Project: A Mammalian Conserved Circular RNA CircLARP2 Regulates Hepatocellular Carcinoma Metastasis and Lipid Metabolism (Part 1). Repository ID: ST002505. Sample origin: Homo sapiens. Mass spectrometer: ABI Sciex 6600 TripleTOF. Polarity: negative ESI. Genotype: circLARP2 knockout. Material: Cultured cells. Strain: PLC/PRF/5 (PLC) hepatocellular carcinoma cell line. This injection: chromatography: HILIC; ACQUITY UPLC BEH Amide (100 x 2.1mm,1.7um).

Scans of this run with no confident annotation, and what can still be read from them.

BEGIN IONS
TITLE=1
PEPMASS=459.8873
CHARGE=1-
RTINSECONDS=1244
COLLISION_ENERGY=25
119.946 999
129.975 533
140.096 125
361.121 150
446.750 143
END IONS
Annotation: Reads as inorganic or metal-containing ion.

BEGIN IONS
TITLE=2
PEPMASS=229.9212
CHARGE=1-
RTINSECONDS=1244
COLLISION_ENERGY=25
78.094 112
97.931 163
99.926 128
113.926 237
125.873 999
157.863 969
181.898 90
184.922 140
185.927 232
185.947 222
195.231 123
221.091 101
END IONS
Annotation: Reads as inorganic or metal-containing ion.

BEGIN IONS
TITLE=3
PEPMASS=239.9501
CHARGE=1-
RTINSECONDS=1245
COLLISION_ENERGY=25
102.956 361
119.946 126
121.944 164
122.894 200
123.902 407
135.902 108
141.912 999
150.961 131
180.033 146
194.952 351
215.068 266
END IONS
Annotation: Reads as inorganic or metal-containing ion.

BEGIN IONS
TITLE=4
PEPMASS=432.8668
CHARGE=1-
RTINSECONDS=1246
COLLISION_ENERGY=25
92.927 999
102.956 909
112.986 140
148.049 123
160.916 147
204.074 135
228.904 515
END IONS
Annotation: Reads as inorganic or metal-containing ion.

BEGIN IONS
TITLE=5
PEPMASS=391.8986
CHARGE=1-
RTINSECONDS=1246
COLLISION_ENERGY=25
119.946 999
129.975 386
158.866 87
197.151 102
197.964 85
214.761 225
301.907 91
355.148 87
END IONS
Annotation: Reads as inorganic or metal-containing ion. This scan alone may not settle the call.

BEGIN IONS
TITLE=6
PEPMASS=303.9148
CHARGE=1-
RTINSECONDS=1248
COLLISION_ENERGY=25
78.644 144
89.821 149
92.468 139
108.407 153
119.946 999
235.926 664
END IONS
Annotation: Reads as inorganic or metal-containing ion. This scan alone may not settle the call.

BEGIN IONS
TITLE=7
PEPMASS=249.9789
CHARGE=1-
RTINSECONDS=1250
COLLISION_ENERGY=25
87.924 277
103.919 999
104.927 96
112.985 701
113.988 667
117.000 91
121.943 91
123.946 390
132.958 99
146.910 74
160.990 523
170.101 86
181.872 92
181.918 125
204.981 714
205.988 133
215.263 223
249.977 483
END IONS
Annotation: Reads as inorganic or metal-containing ion.

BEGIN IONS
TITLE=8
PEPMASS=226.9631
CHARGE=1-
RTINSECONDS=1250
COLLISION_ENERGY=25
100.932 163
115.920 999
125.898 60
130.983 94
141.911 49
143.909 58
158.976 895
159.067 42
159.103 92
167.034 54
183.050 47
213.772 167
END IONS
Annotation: Reads as inorganic or metal-containing ion.

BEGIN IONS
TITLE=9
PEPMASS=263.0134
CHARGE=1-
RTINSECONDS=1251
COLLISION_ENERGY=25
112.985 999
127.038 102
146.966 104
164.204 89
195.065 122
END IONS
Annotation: Reads as inorganic or metal-containing ion.

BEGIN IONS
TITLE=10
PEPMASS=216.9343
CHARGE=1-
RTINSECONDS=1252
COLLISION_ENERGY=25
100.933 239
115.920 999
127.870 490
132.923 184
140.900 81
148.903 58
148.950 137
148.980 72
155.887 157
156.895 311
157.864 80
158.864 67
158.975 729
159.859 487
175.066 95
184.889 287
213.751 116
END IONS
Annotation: Reads as inorganic or metal-containing ion.

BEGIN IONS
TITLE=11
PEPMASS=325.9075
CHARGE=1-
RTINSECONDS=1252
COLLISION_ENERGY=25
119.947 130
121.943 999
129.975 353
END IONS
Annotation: Reads as inorganic or metal-containing ion. This scan alone may not settle the call. The spectrum may be mixed.

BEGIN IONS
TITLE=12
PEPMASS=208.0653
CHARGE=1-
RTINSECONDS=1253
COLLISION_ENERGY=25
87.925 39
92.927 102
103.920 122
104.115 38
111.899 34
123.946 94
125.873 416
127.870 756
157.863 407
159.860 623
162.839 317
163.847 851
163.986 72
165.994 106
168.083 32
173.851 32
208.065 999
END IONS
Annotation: Reads as inorganic or metal-containing ion. The spectrum may be mixed.

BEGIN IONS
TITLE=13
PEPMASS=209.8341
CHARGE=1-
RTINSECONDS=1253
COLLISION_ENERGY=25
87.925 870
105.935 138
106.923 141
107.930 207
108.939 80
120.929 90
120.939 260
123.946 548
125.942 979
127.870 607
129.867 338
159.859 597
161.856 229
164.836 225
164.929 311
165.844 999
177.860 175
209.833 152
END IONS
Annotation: Reads as inorganic or metal-containing ion. The spectrum may be mixed.

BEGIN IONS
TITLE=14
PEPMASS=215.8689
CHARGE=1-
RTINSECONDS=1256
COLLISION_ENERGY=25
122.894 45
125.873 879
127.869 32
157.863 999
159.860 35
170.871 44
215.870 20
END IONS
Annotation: Reads as inorganic or metal-containing ion.

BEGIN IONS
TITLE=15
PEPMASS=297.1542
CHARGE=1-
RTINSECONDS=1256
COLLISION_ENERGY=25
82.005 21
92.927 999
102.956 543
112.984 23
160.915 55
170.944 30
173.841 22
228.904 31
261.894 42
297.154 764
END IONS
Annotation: Reads as inorganic or metal-containing ion. The spectrum may be mixed.

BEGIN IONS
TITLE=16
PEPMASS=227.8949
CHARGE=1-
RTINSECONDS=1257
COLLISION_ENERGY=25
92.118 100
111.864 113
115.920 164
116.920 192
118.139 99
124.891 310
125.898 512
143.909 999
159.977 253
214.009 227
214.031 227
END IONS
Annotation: Reads as inorganic or metal-containing ion.

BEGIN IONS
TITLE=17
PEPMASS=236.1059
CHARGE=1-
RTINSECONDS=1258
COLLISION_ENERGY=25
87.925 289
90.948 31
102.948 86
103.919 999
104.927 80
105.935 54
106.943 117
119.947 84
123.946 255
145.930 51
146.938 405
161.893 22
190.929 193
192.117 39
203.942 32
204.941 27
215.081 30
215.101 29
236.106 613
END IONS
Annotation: Reads as inorganic or metal-containing ion. The spectrum may be mixed.

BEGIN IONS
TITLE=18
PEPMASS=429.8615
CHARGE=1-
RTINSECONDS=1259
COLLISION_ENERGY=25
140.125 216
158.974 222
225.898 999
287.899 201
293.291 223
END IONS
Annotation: Reads as inorganic or metal-containing ion.

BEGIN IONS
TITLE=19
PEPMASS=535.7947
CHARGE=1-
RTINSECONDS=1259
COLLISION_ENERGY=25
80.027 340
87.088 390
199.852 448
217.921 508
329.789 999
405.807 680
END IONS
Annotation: Reads as inorganic or metal-containing ion. This scan alone may not settle the call.

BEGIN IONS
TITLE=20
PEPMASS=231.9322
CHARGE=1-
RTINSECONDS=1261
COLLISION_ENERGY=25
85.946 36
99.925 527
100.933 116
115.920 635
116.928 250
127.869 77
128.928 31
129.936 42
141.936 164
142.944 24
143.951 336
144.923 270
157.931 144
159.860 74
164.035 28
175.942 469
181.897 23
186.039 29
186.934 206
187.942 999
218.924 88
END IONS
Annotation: Reads as inorganic or metal-containing ion.

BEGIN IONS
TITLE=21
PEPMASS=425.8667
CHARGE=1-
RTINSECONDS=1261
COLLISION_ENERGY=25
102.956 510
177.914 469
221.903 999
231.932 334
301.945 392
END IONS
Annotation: Reads as inorganic or metal-containing ion.

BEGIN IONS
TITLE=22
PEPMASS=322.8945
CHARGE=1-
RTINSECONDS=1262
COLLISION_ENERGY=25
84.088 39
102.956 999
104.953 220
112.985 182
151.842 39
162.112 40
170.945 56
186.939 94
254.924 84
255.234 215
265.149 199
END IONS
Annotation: Reads as inorganic or metal-containing ion.
